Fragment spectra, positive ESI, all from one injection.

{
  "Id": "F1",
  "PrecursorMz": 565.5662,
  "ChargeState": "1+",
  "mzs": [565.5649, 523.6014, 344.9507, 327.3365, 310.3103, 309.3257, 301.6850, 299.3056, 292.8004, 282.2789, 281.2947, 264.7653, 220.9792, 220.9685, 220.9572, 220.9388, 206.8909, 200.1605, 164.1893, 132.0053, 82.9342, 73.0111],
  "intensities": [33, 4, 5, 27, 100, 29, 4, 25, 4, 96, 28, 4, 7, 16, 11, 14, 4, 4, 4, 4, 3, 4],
  "assignment": ["precursor", "", "", "C20H43N2O+", "C20H40NO+", "", "", "C18H39N2O+", "", "C18H36NO+", "C18H37N2+", "", "", "", "", "", "", "", "", "", "", ""]
}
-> [M+H]+ of C36H72N2O2; probably N-[2-(hexadecanoylamino)ethyl]octadecanamide, CCCCCCCCCCCCCCCCCC(=O)NCCNC(=O)CCCCCCCCCCCCCCC or a near isomer. Retention 774 s.
Ranked candidates for C36H72N2O2 [M+H]+: N-[2-(hexadecanoylamino)ethyl]octadecanamide, CCCCCCCCCCCCCCCCCC(=O)NCCNC(=O)CCCCCCCCCCCCCCC, p=71% | other, p=29%

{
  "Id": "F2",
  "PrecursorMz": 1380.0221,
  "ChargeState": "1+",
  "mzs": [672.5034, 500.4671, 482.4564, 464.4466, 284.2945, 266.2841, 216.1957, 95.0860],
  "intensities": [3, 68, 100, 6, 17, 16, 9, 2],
  "assignment": ["", "C30H62NO4+", "C30H60NO3+", "C30H58NO2+", "C18H38NO+", "C18H36N+", "C12H26NO2+", ""]
}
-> Tentatively the lipid HexCer 31:1;O4 (C37H71NO10, [2M+H]+). This ion alone may not settle the call. Retention 779 s.

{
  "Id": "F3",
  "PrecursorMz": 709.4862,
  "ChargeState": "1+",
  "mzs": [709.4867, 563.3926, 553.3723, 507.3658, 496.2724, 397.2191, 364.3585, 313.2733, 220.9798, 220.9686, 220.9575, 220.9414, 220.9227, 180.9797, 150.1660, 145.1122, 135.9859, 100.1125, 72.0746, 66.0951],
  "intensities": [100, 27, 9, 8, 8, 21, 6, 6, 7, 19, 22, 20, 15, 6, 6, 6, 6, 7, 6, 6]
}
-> Best ion formula, uncertain: C38H70NaO10+. This ion alone may not settle the call. Retention 770 s.

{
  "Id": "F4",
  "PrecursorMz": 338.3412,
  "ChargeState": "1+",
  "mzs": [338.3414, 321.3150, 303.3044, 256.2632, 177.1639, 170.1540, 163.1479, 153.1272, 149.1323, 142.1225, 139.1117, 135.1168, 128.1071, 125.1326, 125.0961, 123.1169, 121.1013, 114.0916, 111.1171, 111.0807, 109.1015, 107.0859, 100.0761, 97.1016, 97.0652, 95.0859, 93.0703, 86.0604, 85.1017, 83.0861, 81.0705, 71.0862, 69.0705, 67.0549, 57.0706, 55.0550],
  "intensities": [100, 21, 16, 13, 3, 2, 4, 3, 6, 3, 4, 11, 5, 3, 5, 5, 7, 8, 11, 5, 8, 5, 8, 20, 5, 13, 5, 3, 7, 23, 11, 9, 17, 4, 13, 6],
  "assignment": ["precursor", "C22H41O+", "C22H39+", "C16H34NO+", "C13H21+", "C10H20NO+", "C12H19+", "C10H17O+", "C11H17+", "C8H16NO+", "C9H15O+", "C10H15+", "C7H14NO+", "C9H17+", "C8H13O+", "C9H15+", "C9H13+", "C6H12NO+", "C8H15+", "C7H11O+", "C8H13+", "C8H11+", "C5H10NO+", "C7H13+", "C6H9O+", "C7H11+", "C7H9+", "C4H8NO+", "C6H13+", "C6H11+", "C6H9+", "C5H11+", "C5H9+", "C5H7+", "C4H9+", "C4H7+"]
}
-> Ion C22H44NO+, likely [M+H]+ of C22H43NO; structure open. Likely class: Fatty Acyls. Retention 778 s.

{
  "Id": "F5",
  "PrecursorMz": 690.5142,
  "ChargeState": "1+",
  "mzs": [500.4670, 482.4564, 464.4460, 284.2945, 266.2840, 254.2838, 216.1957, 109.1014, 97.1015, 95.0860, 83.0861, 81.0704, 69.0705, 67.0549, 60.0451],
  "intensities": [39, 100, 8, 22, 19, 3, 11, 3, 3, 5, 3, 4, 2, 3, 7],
  "assignment": ["C30H62NO4+", "C30H60NO3+", "C30H58NO2+", "C18H38NO+", "C18H36N+", "", "C12H26NO2+", "", "", "C7H11+", "", "", "", "", "C2H6NO+"]
}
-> Probably HexCer 31:1;O4, C37H71NO10, as [M+H]+. Retention 778 s.

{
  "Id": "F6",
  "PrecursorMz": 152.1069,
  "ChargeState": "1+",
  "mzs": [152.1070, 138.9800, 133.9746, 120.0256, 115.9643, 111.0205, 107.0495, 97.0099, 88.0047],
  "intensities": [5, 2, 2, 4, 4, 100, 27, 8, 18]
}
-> Best ion formula, uncertain: C9H14NO+. Much of the strong signal is not assigned to this ion. Retention 774 s.

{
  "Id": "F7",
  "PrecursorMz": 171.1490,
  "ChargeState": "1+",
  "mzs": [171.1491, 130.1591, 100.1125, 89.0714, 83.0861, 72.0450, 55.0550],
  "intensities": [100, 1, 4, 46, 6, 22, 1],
  "assignment": ["precursor", "", "C6H14N+", "C3H9N2O+", "C6H11+", "C3H6NO+", ""]
}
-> Ion C9H19N2O+, likely [M+H]+ of C9H18N2O; structure open. Retention 787 s.
Ranked candidates for C9H18N2O [M+H]+: 3-Cyclohexyl-1,1-dimethylurea, CN(C)C(=O)NC1CCCCC1, p=28% | other, p=72%

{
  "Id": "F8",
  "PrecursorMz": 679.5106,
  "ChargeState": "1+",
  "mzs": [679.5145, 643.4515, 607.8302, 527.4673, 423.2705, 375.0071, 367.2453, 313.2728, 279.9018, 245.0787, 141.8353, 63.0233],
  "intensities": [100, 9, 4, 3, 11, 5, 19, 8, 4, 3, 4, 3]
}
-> Composition C38H72NaO8+; not identified further. A better scan would help confirm this. Retention 783 s.

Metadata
Source given for the study: environmental samples
Preparation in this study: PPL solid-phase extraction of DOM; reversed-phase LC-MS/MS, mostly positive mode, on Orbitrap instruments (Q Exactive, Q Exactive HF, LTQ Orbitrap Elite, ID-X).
Method: laboratory 8
Extract: PPL solid-phase extraction
Material: algae extract
Title: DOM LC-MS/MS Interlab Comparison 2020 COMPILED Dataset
